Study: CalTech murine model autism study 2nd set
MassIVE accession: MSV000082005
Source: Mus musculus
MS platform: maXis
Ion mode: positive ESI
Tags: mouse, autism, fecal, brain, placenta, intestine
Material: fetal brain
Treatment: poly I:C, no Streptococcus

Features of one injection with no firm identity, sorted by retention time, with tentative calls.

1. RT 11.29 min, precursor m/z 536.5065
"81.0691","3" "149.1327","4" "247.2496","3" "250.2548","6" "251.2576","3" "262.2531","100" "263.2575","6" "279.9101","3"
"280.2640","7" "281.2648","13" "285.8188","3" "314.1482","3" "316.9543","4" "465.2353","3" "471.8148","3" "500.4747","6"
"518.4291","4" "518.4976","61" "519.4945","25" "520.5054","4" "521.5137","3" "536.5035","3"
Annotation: Likely formula C34H65NO3 ([M+H]+, ion C34H66NO3+). A better scan would help confirm this. Estimated probability 0.93.
Peak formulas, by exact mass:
  536.5035: C34H66NO3+ (precursor)
  518.4976: C34H64NO2+
  280.2640: C18H34NO+
  262.2531: C18H32N+
  250.2548: C17H32N+
  149.1327: C11H17+

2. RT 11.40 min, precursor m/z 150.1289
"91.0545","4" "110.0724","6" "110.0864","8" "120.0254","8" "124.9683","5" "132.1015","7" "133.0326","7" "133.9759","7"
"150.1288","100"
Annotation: Ion formula probably C10H16N+. A better scan would help confirm this.

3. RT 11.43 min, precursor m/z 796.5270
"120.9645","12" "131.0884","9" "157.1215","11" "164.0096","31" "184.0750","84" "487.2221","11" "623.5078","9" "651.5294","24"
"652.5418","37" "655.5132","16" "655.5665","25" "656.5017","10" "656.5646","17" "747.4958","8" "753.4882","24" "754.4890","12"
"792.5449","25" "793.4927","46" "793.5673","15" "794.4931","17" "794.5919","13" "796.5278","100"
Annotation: Losses from the precursor: C2H8NO4P to 655.5132.

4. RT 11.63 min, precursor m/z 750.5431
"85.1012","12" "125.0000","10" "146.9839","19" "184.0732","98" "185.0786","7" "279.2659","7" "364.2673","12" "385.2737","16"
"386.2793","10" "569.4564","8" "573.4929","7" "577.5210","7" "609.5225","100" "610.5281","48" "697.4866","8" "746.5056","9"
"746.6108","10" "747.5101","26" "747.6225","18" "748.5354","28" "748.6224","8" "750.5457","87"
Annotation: Ion formula probably C43H77NO7P+. Estimated probability 0.76.
Peak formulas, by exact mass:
  750.5457: C43H77NO7P+ (precursor)
  573.4929: C37H65O4+
  184.0732: C5H15NO4P+
  146.9839: C4H4O4P+
  125.0000: C2H6O4P+
  85.1012: C6H13+

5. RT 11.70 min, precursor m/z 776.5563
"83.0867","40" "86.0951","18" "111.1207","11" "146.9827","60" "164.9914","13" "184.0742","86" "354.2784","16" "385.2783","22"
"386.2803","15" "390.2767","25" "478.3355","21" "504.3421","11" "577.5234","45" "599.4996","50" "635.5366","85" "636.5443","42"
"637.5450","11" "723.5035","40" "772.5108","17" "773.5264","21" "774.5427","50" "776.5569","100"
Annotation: Ion formula probably C45H79NO7P+. A better scan would help confirm this. Estimated probability 0.65.
Peak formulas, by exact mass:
  776.5569: C45H79NO7P+ (precursor)
  577.5234: C37H69O4+
  478.3355: C24H49NO6P+
  390.2767: C20H41NO4P+
  386.2803: C21H41NO3P+
  385.2783: C25H37O3+
  184.0742: C5H15NO4P+
  86.0951: C5H12N+
  83.0867: C6H11+

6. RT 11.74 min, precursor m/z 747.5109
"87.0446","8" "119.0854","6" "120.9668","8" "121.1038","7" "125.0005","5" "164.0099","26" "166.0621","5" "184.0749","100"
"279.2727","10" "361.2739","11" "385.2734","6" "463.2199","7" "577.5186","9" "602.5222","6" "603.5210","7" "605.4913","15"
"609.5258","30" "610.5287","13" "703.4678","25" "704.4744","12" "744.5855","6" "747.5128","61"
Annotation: Low-mass fragments fit 121.1038 C9H13+, 87.0446 C4H7O2+.

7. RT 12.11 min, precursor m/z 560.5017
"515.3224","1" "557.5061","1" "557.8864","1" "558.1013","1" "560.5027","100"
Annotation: Composition C34H67NNaO3+; not identified further. This ion alone may not settle the call.

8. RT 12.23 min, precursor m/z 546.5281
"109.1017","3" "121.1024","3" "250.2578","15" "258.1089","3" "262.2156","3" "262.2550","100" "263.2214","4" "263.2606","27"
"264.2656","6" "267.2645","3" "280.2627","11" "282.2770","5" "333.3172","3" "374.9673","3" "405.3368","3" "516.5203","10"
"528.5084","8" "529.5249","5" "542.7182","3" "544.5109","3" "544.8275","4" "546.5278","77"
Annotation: A weak lead: Cer 36:2;O2, C36H69NO3, [M+H-H2O]+. Estimated probability 0.59.
Peak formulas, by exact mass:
  546.5278: C36H68NO2+ (precursor)
  516.5203: C35H66NO+
  280.2627: C18H34NO+
  262.2550: C18H32N+

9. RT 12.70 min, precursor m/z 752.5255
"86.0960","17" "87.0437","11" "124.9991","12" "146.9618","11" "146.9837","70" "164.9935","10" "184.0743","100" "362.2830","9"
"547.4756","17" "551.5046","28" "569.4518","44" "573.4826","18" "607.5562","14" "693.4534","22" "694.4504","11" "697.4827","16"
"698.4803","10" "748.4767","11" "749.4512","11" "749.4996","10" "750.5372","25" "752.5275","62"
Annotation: Likely the lipid PC 34:5 (C42H74NO8P, [M+H]+). Estimated probability 0.76.
Peak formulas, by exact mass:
  752.5275: C42H75NO8P+ (precursor)
  698.4803: C38H69NO8P+
  697.4827: C39H70O8P+
  694.4504: C38H65NO8P+
  693.4534: C39H66O8P+
  547.4756: C35H63O4+
  184.0743: C5H15NO4P+
  146.9837: C4H4O4P+
  124.9991: C2H6O4P+
  87.0437: C4H7O2+
  86.0960: C5H12N+

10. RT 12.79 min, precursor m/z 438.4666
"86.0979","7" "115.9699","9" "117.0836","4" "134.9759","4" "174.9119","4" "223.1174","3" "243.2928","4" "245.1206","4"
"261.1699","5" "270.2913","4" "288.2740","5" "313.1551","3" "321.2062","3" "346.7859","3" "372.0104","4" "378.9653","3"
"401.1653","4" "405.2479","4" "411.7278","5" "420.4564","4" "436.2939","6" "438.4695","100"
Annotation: Losses from the precursor: H2O to 420.4564. Low-mass fragments fit 86.0979 C5H12N+. Possible markers: 86.0979 (leucine or isoleucine immonium).

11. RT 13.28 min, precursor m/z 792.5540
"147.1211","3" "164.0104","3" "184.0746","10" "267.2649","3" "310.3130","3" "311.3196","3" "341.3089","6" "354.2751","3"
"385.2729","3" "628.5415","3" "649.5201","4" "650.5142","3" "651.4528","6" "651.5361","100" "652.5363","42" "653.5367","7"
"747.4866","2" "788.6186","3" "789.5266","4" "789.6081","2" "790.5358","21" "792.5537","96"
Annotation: Ion formula probably C45H79NO8P+.

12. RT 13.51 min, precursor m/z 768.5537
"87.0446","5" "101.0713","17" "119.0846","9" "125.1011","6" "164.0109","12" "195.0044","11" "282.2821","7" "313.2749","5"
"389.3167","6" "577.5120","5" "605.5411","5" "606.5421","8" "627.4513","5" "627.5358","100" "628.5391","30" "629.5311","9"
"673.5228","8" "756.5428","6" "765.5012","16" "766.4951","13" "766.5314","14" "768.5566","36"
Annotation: Likely the lipid PE 38:4 (C43H78NO8P, [M+H]+). Estimated probability 0.87.
Peak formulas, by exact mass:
  768.5566: C43H79NO8P+ (precursor)
  673.5228: C38H74O7P+
  629.5311: C37H74O5P+
  627.5358: C41H71O4+
  313.2749: C19H37O3+
  282.2821: C18H36NO+
  195.0044: C5H8O6P+
  164.0109: C4H7NO4P+
  119.0846: C9H11+
  87.0446: C4H7O2+

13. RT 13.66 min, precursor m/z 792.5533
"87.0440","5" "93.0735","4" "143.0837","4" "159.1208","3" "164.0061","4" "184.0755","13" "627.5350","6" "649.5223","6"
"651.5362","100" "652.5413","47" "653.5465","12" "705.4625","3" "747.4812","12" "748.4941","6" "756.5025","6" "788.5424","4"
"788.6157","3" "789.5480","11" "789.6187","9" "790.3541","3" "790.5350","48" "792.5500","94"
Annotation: Composition C45H79NO8P+; not identified further.

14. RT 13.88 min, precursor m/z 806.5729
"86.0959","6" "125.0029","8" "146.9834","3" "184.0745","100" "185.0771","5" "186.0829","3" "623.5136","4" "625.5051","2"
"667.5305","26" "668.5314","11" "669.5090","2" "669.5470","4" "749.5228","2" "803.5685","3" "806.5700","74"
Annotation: Likely formula C46H80NO8P ([M+H]+, ion C46H81NO8P+). Class: Glycerophospholipids. Estimated probability 0.84.
Peak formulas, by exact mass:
  806.5700: C46H81NO8P+ (precursor)
  184.0745: C5H15NO4P+
  86.0959: C5H12N+

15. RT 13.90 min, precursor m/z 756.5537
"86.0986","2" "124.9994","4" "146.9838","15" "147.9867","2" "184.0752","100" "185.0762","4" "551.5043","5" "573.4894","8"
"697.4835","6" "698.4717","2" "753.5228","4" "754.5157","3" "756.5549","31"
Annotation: Likely formula C42H78NO8P ([M+H]+, ion C42H79NO8P+). Estimated probability 0.93.
Peak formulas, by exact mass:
  756.5549: C42H79NO8P+ (precursor)
  697.4835: C39H70O8P+
  146.9838: C4H4O4P+

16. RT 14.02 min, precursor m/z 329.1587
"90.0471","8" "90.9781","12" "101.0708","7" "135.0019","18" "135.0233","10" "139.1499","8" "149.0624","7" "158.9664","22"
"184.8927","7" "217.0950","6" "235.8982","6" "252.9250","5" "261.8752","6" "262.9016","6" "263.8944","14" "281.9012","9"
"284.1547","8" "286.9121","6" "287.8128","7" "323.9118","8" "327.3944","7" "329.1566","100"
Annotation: Low-mass fragments fit 139.1499 C10H19+, 101.0708 C4H9N2O+.

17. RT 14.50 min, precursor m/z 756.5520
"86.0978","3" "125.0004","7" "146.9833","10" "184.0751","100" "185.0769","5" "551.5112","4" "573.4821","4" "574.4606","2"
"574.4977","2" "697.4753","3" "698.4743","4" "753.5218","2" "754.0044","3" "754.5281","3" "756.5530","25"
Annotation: Likely formula C42H78NO8P ([M+H]+, ion C42H79NO8P+). A better scan would help confirm this. Estimated probability 0.86.
Peak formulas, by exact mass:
  756.5530: C42H79NO8P+ (precursor)
  698.4743: C38H69NO8P+
  551.5112: C35H67O4+
  146.9833: C4H4O4P+
  125.0004: C2H6O4P+

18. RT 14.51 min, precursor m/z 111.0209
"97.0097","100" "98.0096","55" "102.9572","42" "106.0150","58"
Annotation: Ion formula probably C2H8O3P+.

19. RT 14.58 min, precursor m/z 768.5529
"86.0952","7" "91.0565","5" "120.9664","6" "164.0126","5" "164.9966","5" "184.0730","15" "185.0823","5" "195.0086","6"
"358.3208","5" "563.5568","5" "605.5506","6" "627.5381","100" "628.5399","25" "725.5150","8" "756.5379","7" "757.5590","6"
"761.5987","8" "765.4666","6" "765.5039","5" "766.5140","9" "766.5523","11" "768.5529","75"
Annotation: Ion formula probably C43H79NO8P+. Estimated probability 0.83.
Peak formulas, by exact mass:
  768.5529: C43H79NO8P+ (precursor)
  725.5150: C41H74O8P+
  627.5381: C41H71O4+
  563.5568: C41H71+
  185.0823: C9H13O4+
  184.0730: C5H15NO4P+
  164.9966: C4H6O5P+
  91.0565: C7H7+
  86.0952: C5H12N+

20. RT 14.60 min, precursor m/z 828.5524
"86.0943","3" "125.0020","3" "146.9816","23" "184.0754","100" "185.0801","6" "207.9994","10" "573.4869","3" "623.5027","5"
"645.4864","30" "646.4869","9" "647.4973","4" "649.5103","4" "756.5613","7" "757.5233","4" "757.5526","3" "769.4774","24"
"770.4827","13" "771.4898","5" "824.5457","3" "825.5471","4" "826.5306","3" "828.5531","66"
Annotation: Ion formula probably C46H80NNaO8P+. Estimated probability 0.63.
Peak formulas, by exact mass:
  828.5531: C46H80NNaO8P+ (precursor)
  771.4898: C43H73NaO8P+
  770.4827: C42H70NNaO8P+
  769.4774: C43H71NaO8P+
  146.9816: C2H5NaO4P+

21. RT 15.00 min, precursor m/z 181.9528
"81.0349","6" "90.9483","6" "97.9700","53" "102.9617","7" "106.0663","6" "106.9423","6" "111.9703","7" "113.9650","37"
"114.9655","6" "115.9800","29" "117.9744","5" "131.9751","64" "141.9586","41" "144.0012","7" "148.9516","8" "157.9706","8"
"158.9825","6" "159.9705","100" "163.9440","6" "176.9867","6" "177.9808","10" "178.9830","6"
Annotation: Reads as inorganic or metal-containing ion. Estimated probability 0.80.
